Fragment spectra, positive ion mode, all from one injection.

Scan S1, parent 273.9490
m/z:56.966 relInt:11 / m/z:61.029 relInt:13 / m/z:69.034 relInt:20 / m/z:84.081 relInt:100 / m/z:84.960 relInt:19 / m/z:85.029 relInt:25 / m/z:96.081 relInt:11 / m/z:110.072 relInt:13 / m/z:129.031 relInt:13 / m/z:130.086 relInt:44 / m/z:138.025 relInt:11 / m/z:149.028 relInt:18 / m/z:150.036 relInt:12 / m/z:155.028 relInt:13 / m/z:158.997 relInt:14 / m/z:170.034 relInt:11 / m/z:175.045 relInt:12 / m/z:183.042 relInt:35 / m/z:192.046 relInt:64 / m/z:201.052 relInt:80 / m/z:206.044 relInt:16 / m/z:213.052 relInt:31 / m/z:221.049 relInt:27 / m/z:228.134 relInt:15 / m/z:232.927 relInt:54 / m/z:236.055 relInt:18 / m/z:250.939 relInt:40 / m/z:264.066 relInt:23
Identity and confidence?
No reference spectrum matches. Formula: undetermined. Eluted at 0.2 min.

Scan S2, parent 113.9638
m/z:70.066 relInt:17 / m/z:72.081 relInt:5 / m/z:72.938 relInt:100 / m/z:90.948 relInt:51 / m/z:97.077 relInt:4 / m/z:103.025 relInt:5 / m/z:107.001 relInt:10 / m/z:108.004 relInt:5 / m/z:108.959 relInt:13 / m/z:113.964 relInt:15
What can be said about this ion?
Reads as iron adduct ion (FeC2H4NO+). Confidence 0.97. Eluted at 0.2 min.

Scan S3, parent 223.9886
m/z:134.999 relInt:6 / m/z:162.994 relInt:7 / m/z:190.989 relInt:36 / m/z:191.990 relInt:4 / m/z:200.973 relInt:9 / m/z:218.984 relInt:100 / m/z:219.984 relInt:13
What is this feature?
Likely metal adduct ion. Confidence 0.58. Eluted at 0.2 min.

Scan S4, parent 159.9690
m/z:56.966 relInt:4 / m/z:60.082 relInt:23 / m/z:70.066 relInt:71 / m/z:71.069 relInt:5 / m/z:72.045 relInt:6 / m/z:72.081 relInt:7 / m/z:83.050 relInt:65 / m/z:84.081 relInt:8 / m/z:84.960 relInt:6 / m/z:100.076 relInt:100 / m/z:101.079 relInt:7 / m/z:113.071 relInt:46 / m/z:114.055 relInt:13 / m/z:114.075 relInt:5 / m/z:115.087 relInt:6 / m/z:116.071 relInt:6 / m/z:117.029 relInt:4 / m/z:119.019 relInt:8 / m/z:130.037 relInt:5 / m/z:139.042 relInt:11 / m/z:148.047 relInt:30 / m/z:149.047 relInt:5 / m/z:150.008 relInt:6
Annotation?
Reads as iron adduct ion (FeC3H6NO3+). This scan alone may not settle the call. Confidence 0.94. Eluted at 0.2 min.

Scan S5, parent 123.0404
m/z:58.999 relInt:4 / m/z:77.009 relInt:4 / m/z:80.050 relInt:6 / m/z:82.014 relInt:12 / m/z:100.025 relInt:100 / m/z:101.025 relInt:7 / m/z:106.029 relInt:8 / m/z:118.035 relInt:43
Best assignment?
Reads as magnesium adduct ion (MgC4H7N2O+). Confidence 0.89. Eluted at 0.3 min.

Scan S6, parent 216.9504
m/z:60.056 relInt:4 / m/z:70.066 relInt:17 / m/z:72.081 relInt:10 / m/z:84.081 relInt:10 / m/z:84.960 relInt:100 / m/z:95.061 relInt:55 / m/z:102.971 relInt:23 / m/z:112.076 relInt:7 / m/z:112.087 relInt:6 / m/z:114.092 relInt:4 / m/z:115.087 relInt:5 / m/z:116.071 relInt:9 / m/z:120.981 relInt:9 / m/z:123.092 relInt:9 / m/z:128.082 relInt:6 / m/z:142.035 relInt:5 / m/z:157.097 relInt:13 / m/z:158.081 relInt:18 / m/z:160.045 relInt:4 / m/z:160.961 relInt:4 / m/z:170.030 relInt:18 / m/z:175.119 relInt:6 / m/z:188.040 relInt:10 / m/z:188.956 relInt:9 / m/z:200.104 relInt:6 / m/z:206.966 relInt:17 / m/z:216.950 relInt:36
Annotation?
Likely inorganic or metal-containing ion. This scan alone may not settle the call. Confidence 0.78. Eluted at 0.3 min.

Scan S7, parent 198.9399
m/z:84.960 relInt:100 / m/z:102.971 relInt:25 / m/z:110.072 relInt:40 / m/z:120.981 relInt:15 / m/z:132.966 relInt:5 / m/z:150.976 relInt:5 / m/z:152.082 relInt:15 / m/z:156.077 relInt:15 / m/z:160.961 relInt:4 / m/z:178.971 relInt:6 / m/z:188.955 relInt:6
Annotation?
Reads as calcium adduct ion (CaCH3O9+). Confidence 0.62. Eluted at 0.3 min.

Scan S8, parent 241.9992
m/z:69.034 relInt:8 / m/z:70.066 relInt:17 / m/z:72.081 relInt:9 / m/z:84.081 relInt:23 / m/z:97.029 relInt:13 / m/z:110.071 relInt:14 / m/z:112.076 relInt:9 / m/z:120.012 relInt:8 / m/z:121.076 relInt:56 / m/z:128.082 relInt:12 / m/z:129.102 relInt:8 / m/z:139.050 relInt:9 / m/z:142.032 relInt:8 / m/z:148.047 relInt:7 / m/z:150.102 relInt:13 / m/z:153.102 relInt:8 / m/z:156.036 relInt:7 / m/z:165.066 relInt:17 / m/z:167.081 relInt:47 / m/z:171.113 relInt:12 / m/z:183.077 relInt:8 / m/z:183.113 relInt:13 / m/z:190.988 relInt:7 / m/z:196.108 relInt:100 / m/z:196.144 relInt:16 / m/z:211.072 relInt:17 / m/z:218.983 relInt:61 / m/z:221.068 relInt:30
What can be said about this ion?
Likely inorganic or metal-containing ion. This scan alone may not settle the call. Confidence 0.77. Eluted at 0.3 min.

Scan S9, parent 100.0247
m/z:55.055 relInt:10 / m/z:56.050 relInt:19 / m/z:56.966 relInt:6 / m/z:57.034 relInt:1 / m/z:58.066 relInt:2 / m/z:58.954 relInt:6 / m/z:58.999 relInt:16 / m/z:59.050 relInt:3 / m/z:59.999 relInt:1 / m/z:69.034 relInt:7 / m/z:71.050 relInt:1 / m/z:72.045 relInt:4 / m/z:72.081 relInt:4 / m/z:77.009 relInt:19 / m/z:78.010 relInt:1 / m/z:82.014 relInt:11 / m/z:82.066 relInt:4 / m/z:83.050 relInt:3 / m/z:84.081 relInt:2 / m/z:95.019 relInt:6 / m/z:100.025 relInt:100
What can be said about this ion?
Reads as magnesium adduct ion (MgC2H6NO2+). Confidence 0.58. Eluted at 0.3 min.

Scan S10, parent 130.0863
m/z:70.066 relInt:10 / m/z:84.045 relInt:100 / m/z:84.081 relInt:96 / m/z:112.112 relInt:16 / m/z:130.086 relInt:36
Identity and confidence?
[M+H]+ of C6H11NO2; best candidate, uncertain: Pipecolic acid, O=C(O)C1CCCCN1. Class: Carboxylic acids and derivatives. Confidence 0.69. Eluted at 0.3 min.
Possible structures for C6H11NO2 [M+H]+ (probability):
Pipecolic acid, O=C(O)C1CCCCN1 (0.69)
something else (0.31)

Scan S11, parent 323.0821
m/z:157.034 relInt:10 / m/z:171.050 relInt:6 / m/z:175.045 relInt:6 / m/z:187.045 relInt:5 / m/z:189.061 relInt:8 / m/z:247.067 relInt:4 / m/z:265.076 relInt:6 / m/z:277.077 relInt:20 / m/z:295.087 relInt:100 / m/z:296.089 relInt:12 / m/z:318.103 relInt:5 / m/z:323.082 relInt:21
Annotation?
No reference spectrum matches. Formula: undetermined. Losses from the precursor: CO to 295.087, CH2O2 to 277.077. Eluted at 0.3 min.

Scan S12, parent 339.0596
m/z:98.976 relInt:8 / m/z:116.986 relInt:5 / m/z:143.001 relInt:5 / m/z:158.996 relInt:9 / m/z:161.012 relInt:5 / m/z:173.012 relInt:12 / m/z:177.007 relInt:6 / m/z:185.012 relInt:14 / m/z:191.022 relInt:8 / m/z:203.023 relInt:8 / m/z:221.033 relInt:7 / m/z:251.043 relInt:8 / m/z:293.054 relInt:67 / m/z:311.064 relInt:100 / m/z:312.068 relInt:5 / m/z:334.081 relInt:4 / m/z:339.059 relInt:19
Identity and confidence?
Likely metal adduct ion. Confidence 0.72. Eluted at 0.3 min.

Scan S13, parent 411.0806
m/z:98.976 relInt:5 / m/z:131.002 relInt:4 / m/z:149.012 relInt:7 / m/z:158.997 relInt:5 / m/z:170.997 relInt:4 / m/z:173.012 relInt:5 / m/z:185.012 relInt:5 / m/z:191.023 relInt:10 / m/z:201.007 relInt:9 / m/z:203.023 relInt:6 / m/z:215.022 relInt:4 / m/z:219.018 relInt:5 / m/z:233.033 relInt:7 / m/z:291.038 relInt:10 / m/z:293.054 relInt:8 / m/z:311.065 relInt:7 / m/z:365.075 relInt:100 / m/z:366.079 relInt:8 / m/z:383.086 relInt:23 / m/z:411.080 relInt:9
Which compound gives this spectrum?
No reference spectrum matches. Formula: undetermined. Losses from the precursor: CO to 383.086, CH2O2 to 365.075. Eluted at 0.3 min.

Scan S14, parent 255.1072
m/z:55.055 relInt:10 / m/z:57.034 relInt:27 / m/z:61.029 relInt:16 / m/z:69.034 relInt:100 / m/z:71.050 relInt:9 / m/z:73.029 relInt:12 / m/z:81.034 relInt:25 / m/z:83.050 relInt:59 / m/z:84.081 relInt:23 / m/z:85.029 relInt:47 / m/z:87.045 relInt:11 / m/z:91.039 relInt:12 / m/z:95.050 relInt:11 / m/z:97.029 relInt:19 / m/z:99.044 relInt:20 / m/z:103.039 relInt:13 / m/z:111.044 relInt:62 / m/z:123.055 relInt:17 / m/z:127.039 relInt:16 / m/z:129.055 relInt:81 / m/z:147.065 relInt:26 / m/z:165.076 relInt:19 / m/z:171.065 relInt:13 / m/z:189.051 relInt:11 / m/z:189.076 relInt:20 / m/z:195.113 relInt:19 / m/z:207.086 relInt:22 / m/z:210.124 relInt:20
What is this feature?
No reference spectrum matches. Formula: undetermined. Small ions: 165.076 C6H13O5+, 147.065 C6H11O4+, 123.055 C6H7N2O+, 99.044 C5H7O2+, 97.029 C5H5O2+, 85.029 C4H5O2+, 83.050 C5H7O+, 81.034 C5H5O+. Eluted at 0.3 min.

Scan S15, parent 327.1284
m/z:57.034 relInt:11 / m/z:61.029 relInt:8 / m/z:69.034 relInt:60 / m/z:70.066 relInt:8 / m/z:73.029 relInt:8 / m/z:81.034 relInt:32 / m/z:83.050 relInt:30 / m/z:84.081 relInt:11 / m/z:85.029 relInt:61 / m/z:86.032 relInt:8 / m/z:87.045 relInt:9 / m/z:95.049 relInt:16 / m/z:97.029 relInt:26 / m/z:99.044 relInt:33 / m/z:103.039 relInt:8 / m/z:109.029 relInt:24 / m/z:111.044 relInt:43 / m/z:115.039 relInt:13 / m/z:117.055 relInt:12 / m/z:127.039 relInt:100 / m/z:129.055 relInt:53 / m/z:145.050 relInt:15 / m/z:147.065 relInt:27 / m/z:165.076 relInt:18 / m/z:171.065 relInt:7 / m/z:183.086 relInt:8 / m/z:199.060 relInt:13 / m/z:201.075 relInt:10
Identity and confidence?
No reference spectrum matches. Formula: undetermined. Losses from the precursor: C6H10O5 to 165.076, C6H12O6 to 147.065. Small ions: 129.055 C6H9O3+, 127.039 C6H7O3+, 111.044 C6H7O2+, 99.044 C5H7O2+, 97.029 C5H5O2+, 85.029 C4H5O2+, 83.050 C5H7O+, 81.034 C5H5O+. Eluted at 0.4 min.

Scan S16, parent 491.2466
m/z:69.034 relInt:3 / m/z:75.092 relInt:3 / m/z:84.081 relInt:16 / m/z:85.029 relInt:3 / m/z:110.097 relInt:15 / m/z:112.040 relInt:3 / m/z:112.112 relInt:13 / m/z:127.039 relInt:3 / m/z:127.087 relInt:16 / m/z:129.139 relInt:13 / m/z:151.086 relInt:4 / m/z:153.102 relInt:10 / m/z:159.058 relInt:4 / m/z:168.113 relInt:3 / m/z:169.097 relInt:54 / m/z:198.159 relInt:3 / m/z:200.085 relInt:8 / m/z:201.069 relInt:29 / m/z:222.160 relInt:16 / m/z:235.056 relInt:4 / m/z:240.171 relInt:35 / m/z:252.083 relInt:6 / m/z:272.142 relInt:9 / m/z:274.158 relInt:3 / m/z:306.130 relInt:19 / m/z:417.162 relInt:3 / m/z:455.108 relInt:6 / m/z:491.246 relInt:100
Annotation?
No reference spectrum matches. Formula: undetermined. Small ions: 169.097 C8H13N2O2+, 168.113 C8H14N3O+, 129.139 C7H17N2+, 127.087 C6H11N2O+, 127.039 C6H7O3+, 112.112 C7H14N+, 110.097 C7H12N+, 84.081 C5H10N+. Eluted at 0.4 min.

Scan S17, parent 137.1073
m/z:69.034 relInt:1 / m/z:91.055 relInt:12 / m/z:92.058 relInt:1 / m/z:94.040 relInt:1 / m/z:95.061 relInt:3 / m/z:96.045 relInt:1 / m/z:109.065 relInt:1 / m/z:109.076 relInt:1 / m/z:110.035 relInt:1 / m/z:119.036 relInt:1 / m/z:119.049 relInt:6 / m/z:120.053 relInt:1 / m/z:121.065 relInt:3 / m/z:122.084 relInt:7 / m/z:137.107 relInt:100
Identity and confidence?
Likely formula C8H12N2 ([M+H]+, ion C8H13N2+). Confidence 0.81. Eluted at 0.4 min.
Possible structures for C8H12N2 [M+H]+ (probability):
2-Isopropyl-5-methylpyrazine, Cc1cnc(C(C)C)cn1 (0.06)
2,6-Diethylpyrazine, CCc1cncc(CC)n1 (0.03)
2,5-diethylpyrazine, CCc1cnc(CC)cn1 (0.03)
something else (0.88)

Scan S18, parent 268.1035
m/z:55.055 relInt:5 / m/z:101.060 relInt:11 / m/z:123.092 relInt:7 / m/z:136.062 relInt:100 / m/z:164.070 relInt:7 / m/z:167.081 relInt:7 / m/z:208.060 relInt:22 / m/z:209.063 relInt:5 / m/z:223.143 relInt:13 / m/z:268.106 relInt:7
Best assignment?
Likely Adenosine, Nc1ncnc2c1ncn2C1OC(CO)C(O)C1O or a close isomer (C10H13N5O4, [M+H]+). This scan alone may not settle the call. Confidence 0.73. Eluted at 0.4 min.
Possible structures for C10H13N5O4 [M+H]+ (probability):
Adenosine, Nc1ncnc2c1ncn2C1OC(CO)C(O)C1O (0.39)
something else (0.61)

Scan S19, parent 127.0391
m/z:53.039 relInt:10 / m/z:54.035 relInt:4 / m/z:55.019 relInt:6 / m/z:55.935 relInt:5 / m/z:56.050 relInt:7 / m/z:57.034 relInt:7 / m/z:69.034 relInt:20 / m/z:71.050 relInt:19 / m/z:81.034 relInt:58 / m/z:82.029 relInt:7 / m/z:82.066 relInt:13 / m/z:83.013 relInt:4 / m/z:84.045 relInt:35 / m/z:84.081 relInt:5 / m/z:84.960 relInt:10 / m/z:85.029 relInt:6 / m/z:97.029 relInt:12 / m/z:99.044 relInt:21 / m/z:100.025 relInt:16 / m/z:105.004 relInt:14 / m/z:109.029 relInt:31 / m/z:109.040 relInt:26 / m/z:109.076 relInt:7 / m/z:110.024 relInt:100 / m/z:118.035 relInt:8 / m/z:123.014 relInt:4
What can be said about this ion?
Composition C6H7O3+; not identified further. Eluted at 0.4 min.

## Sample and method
Organism or sample type: Rattus norvegicus
Instrument: Q Exactive
Preparation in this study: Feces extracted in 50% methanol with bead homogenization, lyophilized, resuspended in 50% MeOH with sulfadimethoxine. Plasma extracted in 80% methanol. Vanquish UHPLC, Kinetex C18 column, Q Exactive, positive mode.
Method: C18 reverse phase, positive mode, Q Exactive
Sleep: sleep deprivation
Material: feces
Treatment: prebiotic diet (GOS and polydextrose)
Time: time point 3
Latitude and longitude as deposited: 42.06 N, 87.67 W
Extract: methanol-water methanol-water (1:1)
Strain: Sprague Dawley
Data set: ONR Primary - Stool and Plasma
